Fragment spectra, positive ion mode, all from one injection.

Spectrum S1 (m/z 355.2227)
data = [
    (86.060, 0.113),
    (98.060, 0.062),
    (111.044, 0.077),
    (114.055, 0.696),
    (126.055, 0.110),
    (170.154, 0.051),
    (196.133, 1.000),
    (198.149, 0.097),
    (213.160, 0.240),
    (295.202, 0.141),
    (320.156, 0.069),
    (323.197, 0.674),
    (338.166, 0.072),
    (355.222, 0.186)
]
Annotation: Tentative composition C18H31N2O5+. (p = 0.72). Observed at 6.5 min.
Annotated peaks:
- 86.060: C4H8NO+
- 98.060: C5H8NO+
- 111.044: C6H7O2+
- 114.055: C5H8NO2+
- 126.055: C6H8NO2+
- 170.154: C10H20NO+
- 196.133: C11H18NO2+
- 198.149: C11H20NO2+
- 213.160: C11H21N2O2+
- 295.202: C16H27N2O3+ loss of C2H4O2
- 323.197: C17H27N2O4+ loss of CH4O
- 355.222: C18H31N2O5+ (precursor)

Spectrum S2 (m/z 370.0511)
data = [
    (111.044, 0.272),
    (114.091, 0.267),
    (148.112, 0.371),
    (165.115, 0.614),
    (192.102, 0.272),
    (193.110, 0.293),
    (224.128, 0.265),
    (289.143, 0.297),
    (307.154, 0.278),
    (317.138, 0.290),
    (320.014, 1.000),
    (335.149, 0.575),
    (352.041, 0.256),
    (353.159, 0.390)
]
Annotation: Neutral losses: H2O to 352.041. Fragments with one fitting formula: 148.112 C10H14N+, 114.091 C6H12NO+, 111.044 C6H7O2+. Observed at 6.2 min.

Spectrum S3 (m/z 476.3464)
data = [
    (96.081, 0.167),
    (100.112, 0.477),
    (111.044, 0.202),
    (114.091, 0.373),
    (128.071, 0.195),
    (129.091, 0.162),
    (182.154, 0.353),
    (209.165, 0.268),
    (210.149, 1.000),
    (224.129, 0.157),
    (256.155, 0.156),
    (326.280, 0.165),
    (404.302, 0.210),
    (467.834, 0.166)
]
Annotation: Fragments with one fitting formula: 129.091 C7H13O2+, 128.071 C6H10NO2+, 114.091 C6H12NO+, 111.044 C6H7O2+, 100.112 C6H14N+, 96.081 C6H10N+. Observed at 6.2 min.

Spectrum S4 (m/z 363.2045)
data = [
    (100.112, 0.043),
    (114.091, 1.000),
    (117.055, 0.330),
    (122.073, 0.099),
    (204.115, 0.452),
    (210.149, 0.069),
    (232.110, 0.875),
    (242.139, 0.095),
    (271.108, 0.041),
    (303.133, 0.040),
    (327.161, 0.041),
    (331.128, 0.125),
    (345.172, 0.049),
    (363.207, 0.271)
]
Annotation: Fragments with one fitting formula: 117.055 C5H9O3+, 114.091 C6H12NO+. Observed at 6.2 min.

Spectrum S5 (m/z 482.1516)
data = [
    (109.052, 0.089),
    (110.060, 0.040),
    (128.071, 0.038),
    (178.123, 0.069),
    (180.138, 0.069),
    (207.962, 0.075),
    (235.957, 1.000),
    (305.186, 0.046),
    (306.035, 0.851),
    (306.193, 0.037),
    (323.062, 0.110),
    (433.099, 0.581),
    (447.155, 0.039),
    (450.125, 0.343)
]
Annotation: Neutral losses: CH4O to 450.125. Formula candidates: C22H29ClN3O5S+, score 0.10. Observed at 5.9 min.

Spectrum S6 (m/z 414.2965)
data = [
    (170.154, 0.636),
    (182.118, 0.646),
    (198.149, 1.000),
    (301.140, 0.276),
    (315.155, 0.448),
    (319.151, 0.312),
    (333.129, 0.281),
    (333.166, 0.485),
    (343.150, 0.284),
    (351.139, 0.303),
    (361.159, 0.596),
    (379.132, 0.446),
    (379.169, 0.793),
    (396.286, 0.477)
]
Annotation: Composition C21H40N3O5+; not identified further. This scan alone may not settle the call. Much of the strong signal is not assigned to this ion. Observed at 6.1 min.

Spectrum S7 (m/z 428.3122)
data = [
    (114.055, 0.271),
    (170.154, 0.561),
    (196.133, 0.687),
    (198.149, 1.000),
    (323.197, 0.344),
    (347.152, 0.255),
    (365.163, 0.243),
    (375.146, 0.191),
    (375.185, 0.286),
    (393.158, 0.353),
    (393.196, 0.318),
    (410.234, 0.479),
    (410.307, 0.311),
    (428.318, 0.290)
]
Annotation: Likely formula C22H41N3O5 ([M+H]+, ion C22H42N3O5+). Much of the strong signal is not assigned to this ion. Observed at 6.2 min.

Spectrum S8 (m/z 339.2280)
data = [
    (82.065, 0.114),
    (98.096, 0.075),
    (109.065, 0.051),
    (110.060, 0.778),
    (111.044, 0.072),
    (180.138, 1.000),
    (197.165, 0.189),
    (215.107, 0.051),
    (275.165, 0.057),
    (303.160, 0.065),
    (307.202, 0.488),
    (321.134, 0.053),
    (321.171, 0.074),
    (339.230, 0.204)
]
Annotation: Likely formula C18H30N2O4 ([M+H]+, ion C18H31N2O4+). (p = 0.85). Observed at 6.4 min.
Annotated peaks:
- 82.065: C5H8N+
- 98.096: C6H12N+
- 109.065: C7H9O+
- 110.060: C6H8NO+
- 111.044: C6H7O2+
- 180.138: C11H18NO+
- 197.165: C11H21N2O+
- 275.165: C17H23O3+ loss of CH8N2O
- 307.202: C17H27N2O3+ loss of CH4O
- 339.230: C18H31N2O4+ (precursor)

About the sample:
Source given for the study: environmental samples
Instrument: Q Exactive
Study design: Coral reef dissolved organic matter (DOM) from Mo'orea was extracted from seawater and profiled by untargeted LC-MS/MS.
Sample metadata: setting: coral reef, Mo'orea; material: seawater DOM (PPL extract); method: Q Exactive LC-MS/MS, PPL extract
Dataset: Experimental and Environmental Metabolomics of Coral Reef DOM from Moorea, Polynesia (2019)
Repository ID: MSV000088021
